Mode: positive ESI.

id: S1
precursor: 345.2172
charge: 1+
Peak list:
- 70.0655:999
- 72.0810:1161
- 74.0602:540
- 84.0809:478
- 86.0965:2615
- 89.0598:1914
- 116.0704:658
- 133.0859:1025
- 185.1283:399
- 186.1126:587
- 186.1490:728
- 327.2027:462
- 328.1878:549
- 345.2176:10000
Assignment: Best ion formula, uncertain: C20H29N2O3+. Eluted at 135 s.

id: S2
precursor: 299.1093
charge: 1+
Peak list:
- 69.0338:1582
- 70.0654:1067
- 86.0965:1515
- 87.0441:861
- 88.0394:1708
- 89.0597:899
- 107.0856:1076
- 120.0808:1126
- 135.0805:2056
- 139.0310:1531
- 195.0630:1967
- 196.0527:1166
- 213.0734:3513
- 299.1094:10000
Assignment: By mass alone: 135.0805 C9H11O+, 88.0394 C3H6NO2+, 69.0338 C4H5O+. Eluted at 136 s.

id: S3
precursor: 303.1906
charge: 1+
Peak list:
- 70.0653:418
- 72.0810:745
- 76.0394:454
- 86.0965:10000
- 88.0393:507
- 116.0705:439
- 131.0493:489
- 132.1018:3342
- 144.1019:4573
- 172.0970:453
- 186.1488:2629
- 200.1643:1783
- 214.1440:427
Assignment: Best ion formula, uncertain: C14H27N2O5+. Another ion of the same compound would help confirm this. Eluted at 145 s.

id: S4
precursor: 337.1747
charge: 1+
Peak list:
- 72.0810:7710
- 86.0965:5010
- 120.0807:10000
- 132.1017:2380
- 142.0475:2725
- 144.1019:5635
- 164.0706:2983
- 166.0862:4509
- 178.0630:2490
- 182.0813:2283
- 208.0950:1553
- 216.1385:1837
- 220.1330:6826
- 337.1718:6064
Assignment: By mass alone: 120.0807 C8H10N+, 86.0965 C5H12N+, 72.0810 C4H10N+. Possible markers: 120.0807 (phenylalanine immonium), 86.0965 (leucine or isoleucine immonium). Candidate ion formulas, none certain: C17H25N2O5+ 0.22. Eluted at 144 s.

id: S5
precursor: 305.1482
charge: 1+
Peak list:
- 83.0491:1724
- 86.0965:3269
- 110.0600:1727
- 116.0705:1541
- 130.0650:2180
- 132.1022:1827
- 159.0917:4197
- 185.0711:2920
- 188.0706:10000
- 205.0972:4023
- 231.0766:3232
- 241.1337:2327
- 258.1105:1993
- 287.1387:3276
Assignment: Mass differences fit H2O to 287.1387, C6H10O4 to 159.0917. By mass alone: 159.0917 C10H11N2+, 130.0650 C9H8N+, 86.0965 C5H12N+. Possible markers: 159.0917 (tryptophan immonium), 130.0650 (indole methylene), 86.0965 (leucine or isoleucine immonium). Candidate ion formulas, none certain: C16H21N2O4+ 0.81. The first would be C16H20N2O4 as [M+H]+. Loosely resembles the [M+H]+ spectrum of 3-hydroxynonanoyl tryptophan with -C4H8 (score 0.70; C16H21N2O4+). Eluted at 142 s.

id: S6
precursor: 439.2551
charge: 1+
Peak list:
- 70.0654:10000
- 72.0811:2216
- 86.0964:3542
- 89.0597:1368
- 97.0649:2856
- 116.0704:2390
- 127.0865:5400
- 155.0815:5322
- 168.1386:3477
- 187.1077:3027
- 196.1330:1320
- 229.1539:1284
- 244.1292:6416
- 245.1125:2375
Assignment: C21H35N4O6+; most likely C21H34N4O6 as [M+H]+. No structure assigned. Eluted at 153 s.
Possible structures for C21H34N4O6 [M+H]+ (probability): 0.12 CCCC=CC(=O)NC(C(=O)NCC(=O)N1CCCC1C(=O)NC(C)C(=O)O)C(C)C (in silico); 0.88 not listed

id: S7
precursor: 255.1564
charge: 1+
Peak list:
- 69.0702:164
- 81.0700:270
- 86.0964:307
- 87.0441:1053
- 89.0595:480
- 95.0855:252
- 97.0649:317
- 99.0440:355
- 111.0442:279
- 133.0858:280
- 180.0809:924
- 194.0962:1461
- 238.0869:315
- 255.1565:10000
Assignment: Best ion formula, uncertain: C9H23N2O6+. Possibly formed in the source. Eluted at 154 s.

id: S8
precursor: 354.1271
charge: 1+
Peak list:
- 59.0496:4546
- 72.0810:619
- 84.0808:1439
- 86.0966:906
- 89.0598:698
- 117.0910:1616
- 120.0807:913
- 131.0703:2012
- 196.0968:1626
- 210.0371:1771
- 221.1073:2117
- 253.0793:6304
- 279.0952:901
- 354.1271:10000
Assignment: Mass differences fit C2H5NO2 to 279.0952. C19H20N3O2S+; most likely C19H19N3O2S as [M+H]+. No structure assigned. Likely class: Benzothiazepines. Eluted at 147 s.
Possible structures for C19H19N3O2S [M+H]+ (probability): 0.22 O=C(O)CN1CCN(C2=Nc3ccccc3Sc3ccccc32)CC1 (in silico); 0.78 not listed

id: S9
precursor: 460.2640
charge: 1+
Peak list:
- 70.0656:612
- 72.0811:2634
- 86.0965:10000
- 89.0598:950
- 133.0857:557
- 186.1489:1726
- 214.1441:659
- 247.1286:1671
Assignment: Best ion formula, uncertain: C21H38N3O8+. Another ion of the same compound would help confirm this. Eluted at 159 s.

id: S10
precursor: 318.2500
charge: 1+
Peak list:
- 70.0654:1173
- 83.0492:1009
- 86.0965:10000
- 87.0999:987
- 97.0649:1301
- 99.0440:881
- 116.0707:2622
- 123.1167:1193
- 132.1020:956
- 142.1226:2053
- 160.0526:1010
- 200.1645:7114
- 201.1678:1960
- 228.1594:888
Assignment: By mass alone: 116.0707 C5H10NO2+, 97.0649 C6H9O+, 86.0965 C5H12N+. Possible markers: 86.0965 (leucine or isoleucine immonium). Eluted at 159 s.

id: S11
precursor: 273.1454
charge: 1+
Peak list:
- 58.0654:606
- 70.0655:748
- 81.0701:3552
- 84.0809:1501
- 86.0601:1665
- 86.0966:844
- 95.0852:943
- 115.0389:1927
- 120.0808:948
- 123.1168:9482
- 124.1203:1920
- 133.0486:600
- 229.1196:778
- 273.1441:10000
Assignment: C12H21N2O5+; most likely C12H20N2O5 as [M+H]+. No structure assigned. This scan alone may not settle the call. Eluted at 136 s.

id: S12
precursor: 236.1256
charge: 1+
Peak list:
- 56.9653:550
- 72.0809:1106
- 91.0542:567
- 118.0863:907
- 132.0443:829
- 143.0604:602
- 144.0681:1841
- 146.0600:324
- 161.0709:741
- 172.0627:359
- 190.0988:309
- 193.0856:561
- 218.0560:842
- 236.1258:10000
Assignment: By mass alone: 118.0863 C5H12NO2+, 72.0809 C4H10N+. Eluted at 159 s.

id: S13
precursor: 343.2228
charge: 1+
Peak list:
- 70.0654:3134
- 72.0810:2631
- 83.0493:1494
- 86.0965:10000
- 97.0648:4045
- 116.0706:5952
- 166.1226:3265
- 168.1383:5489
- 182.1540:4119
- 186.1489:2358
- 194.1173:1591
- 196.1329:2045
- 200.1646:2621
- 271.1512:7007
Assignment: C17H31N2O5+; most likely C17H30N2O5 as [M+H]+. No structure assigned. Likely class: Carboxylic acids and derivatives. Eluted at 152 s.

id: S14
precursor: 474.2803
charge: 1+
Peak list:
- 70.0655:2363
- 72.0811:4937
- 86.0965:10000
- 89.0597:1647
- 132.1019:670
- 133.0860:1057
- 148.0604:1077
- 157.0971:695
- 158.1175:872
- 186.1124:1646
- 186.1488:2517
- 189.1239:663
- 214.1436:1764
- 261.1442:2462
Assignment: C22H40N3O8+; most likely C22H39N3O8 as [M+H]+. No structure assigned. Eluted at 151 s.

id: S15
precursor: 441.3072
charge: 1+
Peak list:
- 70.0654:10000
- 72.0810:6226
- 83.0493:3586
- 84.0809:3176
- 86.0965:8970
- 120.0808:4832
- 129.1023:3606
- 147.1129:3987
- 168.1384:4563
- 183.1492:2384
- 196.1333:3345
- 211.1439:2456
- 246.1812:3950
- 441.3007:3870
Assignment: Best ion formula, uncertain: C22H41N4O5+. Eluted at 138 s.

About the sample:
Source given for the study: environmental samples
Instrument: Q Exactive
Preparation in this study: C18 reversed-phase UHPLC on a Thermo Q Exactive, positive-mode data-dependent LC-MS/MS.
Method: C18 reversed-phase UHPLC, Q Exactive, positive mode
Data set: EMP 500 Metabolomics
MassIVE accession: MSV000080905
